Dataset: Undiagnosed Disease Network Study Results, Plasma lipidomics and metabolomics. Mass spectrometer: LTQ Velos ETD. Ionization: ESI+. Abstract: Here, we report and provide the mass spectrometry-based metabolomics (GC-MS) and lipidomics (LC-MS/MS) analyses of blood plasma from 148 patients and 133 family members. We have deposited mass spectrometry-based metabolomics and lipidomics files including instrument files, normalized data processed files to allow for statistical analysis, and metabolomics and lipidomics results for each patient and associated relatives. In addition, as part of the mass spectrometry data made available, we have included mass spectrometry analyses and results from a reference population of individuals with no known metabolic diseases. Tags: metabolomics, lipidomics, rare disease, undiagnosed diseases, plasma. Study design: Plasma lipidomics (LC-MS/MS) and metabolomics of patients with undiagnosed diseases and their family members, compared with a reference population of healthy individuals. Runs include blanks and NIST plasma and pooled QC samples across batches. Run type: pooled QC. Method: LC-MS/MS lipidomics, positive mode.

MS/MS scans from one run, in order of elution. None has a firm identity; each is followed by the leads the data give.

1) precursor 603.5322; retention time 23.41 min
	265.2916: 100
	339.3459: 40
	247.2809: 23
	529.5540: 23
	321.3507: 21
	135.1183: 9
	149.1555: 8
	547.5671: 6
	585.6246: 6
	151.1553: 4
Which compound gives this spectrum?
Best ion formula, uncertain: C39H71O4+.

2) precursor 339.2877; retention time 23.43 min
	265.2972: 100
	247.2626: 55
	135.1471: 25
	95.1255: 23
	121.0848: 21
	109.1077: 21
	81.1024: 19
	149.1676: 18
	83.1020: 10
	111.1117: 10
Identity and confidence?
The ion is C21H39O3+. A better scan would help confirm this. Some main peaks are unassigned, so the spectrum may be mixed.

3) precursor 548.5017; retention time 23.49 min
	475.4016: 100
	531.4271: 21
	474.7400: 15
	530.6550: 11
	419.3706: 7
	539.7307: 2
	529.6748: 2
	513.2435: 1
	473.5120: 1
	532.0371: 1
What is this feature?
The ion is C35H66NO3+. A better scan would help confirm this.
